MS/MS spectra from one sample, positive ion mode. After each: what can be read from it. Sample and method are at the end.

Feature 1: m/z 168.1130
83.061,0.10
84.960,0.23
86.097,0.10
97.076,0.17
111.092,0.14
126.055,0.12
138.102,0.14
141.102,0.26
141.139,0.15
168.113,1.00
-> Ion formula probably C8H14N3O+. Confidence 0.80. Eluted at 0.5 min.
Peak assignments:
  83.061: C4H7N2+ (loss of C4H7NO)
  86.097: C5H12N+ (loss of C3H2N2O)
  97.076: C5H9N2+ (loss of C3H5NO)
  111.092: C6H11N2+ (loss of C2H3NO)
  138.102: C7H12N3+ (loss of CH2O)
  141.102: C7H13N2O+ (loss of HCN)
  168.113: precursor

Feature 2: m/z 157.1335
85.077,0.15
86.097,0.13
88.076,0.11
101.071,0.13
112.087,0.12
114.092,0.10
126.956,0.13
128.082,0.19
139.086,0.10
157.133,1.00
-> Likely formula C8H16N2O ([M+H]+, ion C8H17N2O+). Confidence 0.78. Eluted at 0.5 min.
Peak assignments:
  85.077: C4H9N2+ (loss of C4H8O)
  86.097: C5H12N+ (loss of C3H5NO)
  88.076: C4H10NO+ (loss of C4H7N)
  101.071: C4H9N2O+ (loss of C4H8)
  114.092: C6H12NO+ (loss of C2H5N)
  157.133: precursor

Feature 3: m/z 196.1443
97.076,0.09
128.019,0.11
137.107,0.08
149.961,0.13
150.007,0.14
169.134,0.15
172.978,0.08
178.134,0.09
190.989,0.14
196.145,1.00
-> Likely formula C10H17N3O ([M+H]+, ion C10H18N3O+). Confidence 0.79. Eluted at 0.5 min.
Peak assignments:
  97.076: C5H9N2+ (loss of C5H9NO)
  137.107: C8H13N2+ (loss of C2H5NO)
  169.134: C9H17N2O+ (loss of HCN)
  178.134: C10H16N3+ (loss of H2O)
  196.145: precursor

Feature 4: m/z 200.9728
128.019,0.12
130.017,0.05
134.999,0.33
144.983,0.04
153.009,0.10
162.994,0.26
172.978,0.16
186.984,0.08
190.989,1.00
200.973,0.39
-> Likely calcium adduct ion: CaC8H3NO3+. This scan alone may not settle the call. Confidence 0.91. Eluted at 0.5 min.

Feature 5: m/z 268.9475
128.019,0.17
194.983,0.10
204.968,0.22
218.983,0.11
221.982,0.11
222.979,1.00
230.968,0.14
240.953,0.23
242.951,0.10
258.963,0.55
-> Likely inorganic or metal-containing ion. Confidence 0.80. Eluted at 0.5 min.

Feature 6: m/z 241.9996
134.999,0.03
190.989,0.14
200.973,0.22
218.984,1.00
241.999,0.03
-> Likely inorganic or metal-containing ion. Confidence 0.80. Eluted at 0.6 min.

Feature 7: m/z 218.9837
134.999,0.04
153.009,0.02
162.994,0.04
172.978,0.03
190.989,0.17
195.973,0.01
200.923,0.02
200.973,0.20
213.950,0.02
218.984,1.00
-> Likely inorganic or metal-containing ion. Confidence 0.80. Eluted at 0.6 min.

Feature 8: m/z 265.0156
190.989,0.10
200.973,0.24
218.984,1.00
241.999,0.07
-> Likely metal adduct ion. Confidence 0.66. Eluted at 0.6 min.

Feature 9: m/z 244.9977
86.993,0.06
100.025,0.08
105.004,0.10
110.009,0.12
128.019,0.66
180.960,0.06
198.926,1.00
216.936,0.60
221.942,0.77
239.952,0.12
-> Likely inorganic or metal-containing ion. Confidence 0.80. Eluted at 0.6 min.

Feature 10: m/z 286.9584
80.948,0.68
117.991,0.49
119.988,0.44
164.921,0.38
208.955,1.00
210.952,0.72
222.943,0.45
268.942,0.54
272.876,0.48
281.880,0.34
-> Likely inorganic or metal-containing ion. Confidence 0.80. Eluted at 0.6 min.

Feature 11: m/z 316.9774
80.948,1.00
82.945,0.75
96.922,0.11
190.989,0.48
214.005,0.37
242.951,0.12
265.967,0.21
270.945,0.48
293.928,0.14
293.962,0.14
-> Likely inorganic or metal-containing ion. Confidence 0.80. Eluted at 0.6 min.

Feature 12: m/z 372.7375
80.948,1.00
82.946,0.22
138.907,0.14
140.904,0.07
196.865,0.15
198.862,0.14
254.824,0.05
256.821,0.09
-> Likely inorganic or metal-containing ion. Confidence 0.80. Eluted at 0.6 min.

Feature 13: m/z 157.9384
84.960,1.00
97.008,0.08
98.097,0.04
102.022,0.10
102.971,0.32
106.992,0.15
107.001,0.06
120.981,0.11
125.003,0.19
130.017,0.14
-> Likely inorganic or metal-containing ion. Confidence 0.80. Eluted at 0.7 min.

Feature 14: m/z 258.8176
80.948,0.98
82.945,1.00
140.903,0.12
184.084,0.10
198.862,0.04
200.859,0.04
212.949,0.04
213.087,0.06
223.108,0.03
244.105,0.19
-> Likely inorganic or metal-containing ion. Confidence 0.80. Eluted at 0.8 min.

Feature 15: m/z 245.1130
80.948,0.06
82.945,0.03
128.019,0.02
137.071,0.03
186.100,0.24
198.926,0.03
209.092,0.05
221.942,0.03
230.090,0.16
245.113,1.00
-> Likely Palythine, COC1=C(NCC(=O)O)CC(O)(CO)CC1=N (C10H16N2O5, [M+H]+). Class: Carboxylic acids and derivatives. Confidence 0.77. Eluted at 0.8 min.
Candidates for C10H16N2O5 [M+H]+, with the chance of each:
  Palythine, COC1=C(NCC(=O)O)CC(O)(CO)CC1=N 77%
  none of these 23%
Peak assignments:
  137.071: C7H9N2O+ (loss of C3H8O4)
  209.092: C10H13N2O3+ (loss of 2 H2O)
  230.090: C9H14N2O5+•
  245.113: precursor

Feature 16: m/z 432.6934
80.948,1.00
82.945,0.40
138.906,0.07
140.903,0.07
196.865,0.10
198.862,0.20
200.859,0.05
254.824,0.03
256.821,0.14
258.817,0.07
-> Likely inorganic or metal-containing ion. Confidence 0.80. Eluted at 0.9 min.

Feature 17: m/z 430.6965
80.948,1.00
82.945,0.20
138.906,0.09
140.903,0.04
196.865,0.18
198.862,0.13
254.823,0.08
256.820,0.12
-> Likely inorganic or metal-containing ion. Confidence 0.80. Eluted at 0.9 min.

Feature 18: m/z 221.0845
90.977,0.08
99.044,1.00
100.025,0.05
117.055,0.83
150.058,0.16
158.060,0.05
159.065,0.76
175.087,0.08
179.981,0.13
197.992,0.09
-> Ion formula probably C9H17O4S+. This spectrum alone may not be enough to confirm it. Confidence 0.72. Eluted at 0.9 min.
Peak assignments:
  99.044: C5H7O2+ (loss of C4H10O2S)
  117.055: C5H9O3+ (loss of C4H8OS)
  159.065: C7H11O4+ (loss of C2H6S)

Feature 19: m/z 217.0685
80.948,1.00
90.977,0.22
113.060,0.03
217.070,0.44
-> Ion formula probably C7H14NaO6+. This scan alone may not settle the call. Eluted at 0.9 min.

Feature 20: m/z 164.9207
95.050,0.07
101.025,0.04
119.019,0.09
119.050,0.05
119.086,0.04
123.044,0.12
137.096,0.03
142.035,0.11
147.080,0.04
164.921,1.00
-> Unassigned. Eluted at 0.9 min.

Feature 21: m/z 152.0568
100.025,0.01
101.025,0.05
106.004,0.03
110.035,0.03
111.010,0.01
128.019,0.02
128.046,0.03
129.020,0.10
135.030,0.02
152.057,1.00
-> Composition C5H6N5O+; not identified further. Eluted at 1.0 min.

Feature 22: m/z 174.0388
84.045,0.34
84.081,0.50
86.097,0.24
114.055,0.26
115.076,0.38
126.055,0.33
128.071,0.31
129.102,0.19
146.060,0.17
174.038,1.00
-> Ion formula probably C5H5N5NaO+. Another ion of the same compound would help confirm this. Eluted at 1.0 min.

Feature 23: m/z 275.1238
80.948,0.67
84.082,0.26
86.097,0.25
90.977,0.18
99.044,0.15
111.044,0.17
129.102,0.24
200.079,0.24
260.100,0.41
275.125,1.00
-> Small ions: 129.102 C6H13N2O+, 111.044 C6H7O2+, 99.044 C5H7O2+, 86.097 C5H12N+. Often a marker: 86.097 (leucine or isoleucine immonium); isomers are possible. Eluted at 1.0 min.

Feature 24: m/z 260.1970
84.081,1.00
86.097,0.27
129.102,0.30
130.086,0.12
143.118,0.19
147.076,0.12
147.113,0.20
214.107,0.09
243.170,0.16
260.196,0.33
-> [M+H]+ of C12H25N3O3; a weak lead is H-Lys-Leu-OH, CC(C)CC(NC(=O)C(N)CCCCN)C(=O)O or something close to it. Class: Carboxylic acids and derivatives. Confidence 0.55. Eluted at 1.0 min.
Candidates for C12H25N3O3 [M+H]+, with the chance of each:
  H-Lys-Leu-OH, CC(C)CC(NC(=O)C(N)CCCCN)C(=O)O 55%
  Lysyl-Isoleucine, CCC(C)C(NC(=O)C(N)CCCCN)C(=O)O 4%
  none of these 41%
Peak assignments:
  84.081: C5H10N+ (loss of C7H16N2O3)
  86.097: C5H12N+ (loss of C7H14N2O3)
  129.102: C6H13N2O+ (loss of C6H13NO2)
  130.086: C6H12NO2+ (loss of C6H14N2O)
  143.118: C7H15N2O+ (loss of C5H11NO2)
  147.076: C5H11N2O3+ (loss of C7H15N)
  147.113: C6H15N2O2+ (loss of C6H11NO)
  243.170: C12H23N2O3+ (loss of NH3)
  260.196: precursor

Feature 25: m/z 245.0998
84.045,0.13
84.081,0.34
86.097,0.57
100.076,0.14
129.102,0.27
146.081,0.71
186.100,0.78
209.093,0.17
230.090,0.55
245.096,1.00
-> Small ions: 129.102 C6H13N2O+, 100.076 C5H10NO+, 86.097 C5H12N+, 84.081 C5H10N+, 84.045 C4H6NO+. Often a marker: 86.097 (leucine or isoleucine immonium), 84.081 (lysine or pipecolate immonium), 84.045 (glutamate or glutamine fragment); isomers are possible. Eluted at 1.0 min.

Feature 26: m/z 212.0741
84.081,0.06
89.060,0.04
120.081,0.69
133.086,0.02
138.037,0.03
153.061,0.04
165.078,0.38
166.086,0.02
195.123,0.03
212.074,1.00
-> Formula candidates: C10H14NO2S+ (score 0.78, explains 78%). The first would be C10H13NO2S as [M+H]+. Assuming C10H14NO2S+: main product ions: 138.037 C7H8NS+, 120.081 C8H10N+, 84.081 C5H10N+. Eluted at 1.1 min.

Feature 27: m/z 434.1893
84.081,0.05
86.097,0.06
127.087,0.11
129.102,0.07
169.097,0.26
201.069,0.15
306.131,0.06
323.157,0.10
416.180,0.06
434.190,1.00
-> Likely formula C17H31N5O4S2 ([M+H]+, ion C17H32N5O4S2+). Class: Carboxylic acids and derivatives. Confidence 0.83. Eluted at 1.1 min.
Peak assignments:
  84.081: C5H10N+
  86.097: C5H12N+
  127.087: C6H11N2O+
  129.102: C6H13N2O+
  169.097: C8H13N2O2+
  306.131: C12H24N3O2S2+ (loss of C5H8N2O2)
  323.157: C12H27N4O2S2+ (loss of C5H5NO2)
  416.180: C17H30N5O3S2+ (loss of H2O)
  434.190: precursor

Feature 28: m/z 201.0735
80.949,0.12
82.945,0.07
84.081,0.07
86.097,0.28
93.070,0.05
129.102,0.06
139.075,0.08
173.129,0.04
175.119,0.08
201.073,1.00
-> Not annotated. Eluted at 1.1 min.

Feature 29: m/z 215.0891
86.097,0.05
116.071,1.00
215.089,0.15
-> Unassigned. Eluted at 1.1 min.

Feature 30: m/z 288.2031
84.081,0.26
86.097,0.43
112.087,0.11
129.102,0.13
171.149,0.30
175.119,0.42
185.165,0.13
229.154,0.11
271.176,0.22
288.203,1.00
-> Likely isoleucylarginine, CCC(C)C(N)C(=O)NC(CCCN=C(N)N)C(=O)O or a close isomer (C12H25N5O3, [M+H]+). Class: Carboxylic acids and derivatives. Confidence 0.76. Eluted at 1.1 min.
Candidates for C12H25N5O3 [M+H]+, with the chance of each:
  LR dipeptide, CC(C)CC(N)C(=O)NC(CCCN=C(N)N)C(=O)O 24%
  isoleucylarginine, CCC(C)C(N)C(=O)NC(CCCN=C(N)N)C(=O)O 13%
  none of these 63%
Peak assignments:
  84.081: C5H10N+
  86.097: C5H12N+
  112.087: C5H10N3+ (loss of C7H16N2O3)
  129.102: C6H13N2O+ (loss of C6H13N3O2)
  171.149: C9H19N2O+ (loss of C3H7N3O2)
  175.119: C6H15N4O2+ (loss of C6H11NO)
  185.165: C10H21N2O+ (loss of C2H5N3O2)
  229.154: C11H21N2O3+ (loss of CH5N3)
  271.176: C12H23N4O3+ (loss of NH3)
  288.203: precursor

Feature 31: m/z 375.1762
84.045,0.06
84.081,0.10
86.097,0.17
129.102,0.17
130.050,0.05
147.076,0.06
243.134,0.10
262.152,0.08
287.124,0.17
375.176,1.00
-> Ion formula probably C16H27N2O8+. Confidence 0.61. Eluted at 1.1 min.
Peak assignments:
  84.045: C4H6NO+
  84.081: C5H10N+
  86.097: C5H12N+
  129.102: C6H13N2O+
  130.050: C5H8NO3+
  147.076: C5H11N2O3+
  243.134: C11H19N2O4+ (loss of C5H8O4)
  287.124: C12H19N2O6+ (loss of C4H8O2)
  375.176: precursor

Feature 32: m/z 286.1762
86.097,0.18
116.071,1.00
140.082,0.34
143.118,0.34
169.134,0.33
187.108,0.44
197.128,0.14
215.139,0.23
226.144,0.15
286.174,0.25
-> Likely formula C13H23N3O4 ([M+H]+, ion C13H24N3O4+). Class: Carboxylic acids and derivatives. Confidence 0.80. Eluted at 1.2 min.
Candidates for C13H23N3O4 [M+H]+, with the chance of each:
  CC(C)CC(N)C(=O)NCC(=O)N1CCCC1C(=O)O 20%
  Ile-Gly-Pro, CCC(C)C(N)C(=O)NCC(=O)N1CCCC1C(=O)O 10%
  Gly-Leu-Pro, CC(C)CC(NC(=O)CN)C(=O)N1CCCC1C(=O)O 6%
  Val-Ala-Pro, CC(NC(=O)C(N)C(C)C)C(=O)N1CCCC1C(=O)O 5%
  Ala-Val-Pro, CC(N)C(=O)NC(C(=O)N1CCCC1C(=O)O)C(C)C 4%
  none of these 55%
Peak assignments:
  86.097: C5H12N+
  116.071: C5H10NO2+ (loss of C8H14N2O2)
  140.082: C6H10N3O+ (loss of C7H14O3)
  143.118: C7H15N2O+ (loss of C6H9NO3)
  169.134: C9H17N2O+ (loss of C4H7NO3)
  187.108: C8H15N2O3+ (loss of C5H9NO)
  197.128: C10H17N2O2+ (loss of C3H7NO2)
  215.139: C10H19N2O3+ (loss of C3H5NO)
  226.144: C12H20NO3+ (loss of CH4N2O)
  286.174: precursor

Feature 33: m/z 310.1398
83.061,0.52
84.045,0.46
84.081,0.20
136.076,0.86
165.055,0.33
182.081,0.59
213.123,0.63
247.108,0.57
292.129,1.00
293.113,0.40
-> [M+H]+ of C14H19N3O5; a weak lead is Gln-Tyr, NC(=O)CCC(N)C(=O)NC(Cc1ccc(O)cc1)C(=O)O or something close to it. Class: Carboxylic acids and derivatives. Confidence 0.54. Eluted at 1.2 min.
Candidates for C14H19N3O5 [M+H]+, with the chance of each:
  Gln-Tyr, NC(=O)CCC(N)C(=O)NC(Cc1ccc(O)cc1)C(=O)O 54%
  none of these 46%
Peak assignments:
  83.061: C4H7N2+
  84.045: C4H6NO+
  84.081: C5H10N+
  136.076: C8H10NO+ (loss of C6H10N2O4)
  165.055: C9H9O3+ (loss of C5H11N3O2)
  182.081: C9H12NO3+ (loss of C5H8N2O2)
  213.123: C10H17N2O3+ (loss of C4H3NO2)
  247.108: C13H15N2O3+ (loss of CH5NO2)
  292.129: C14H18N3O4+ (loss of H2O)
  293.113: C14H17N2O5+ (loss of NH3)

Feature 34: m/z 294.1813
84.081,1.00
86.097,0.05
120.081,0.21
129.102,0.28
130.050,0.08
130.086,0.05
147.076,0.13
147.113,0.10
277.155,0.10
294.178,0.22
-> [M+H]+ of C15H23N3O3; a weak lead is Lysylphenylalanine, NCCCCC(N)C(=O)NC(Cc1ccccc1)C(=O)O or something close to it. Class: Carboxylic acids and derivatives. Confidence 0.57. Eluted at 1.2 min.
Candidates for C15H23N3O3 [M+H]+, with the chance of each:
  Lysylphenylalanine, NCCCCC(N)C(=O)NC(Cc1ccccc1)C(=O)O 57%
  phenylalanyllysine, NCCCCC(NC(=O)C(N)Cc1ccccc1)C(=O)O 6%
  none of these 37%
Peak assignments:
  84.081: C5H10N+
  86.097: C5H12N+
  120.081: C8H10N+ (loss of C7H14N2O3)
  129.102: C6H13N2O+ (loss of C9H11NO2)
  130.050: C5H8NO3+ (loss of C10H16N2)
  130.086: C6H12NO2+ (loss of C9H12N2O)
  147.076: C5H11N2O3+ (loss of C10H13N)
  147.113: C6H15N2O2+ (loss of C9H9NO)
  277.155: C15H21N2O3+ (loss of NH3)

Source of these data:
Source given for the study: environmental samples
Acquired on: Q Exactive
Sample: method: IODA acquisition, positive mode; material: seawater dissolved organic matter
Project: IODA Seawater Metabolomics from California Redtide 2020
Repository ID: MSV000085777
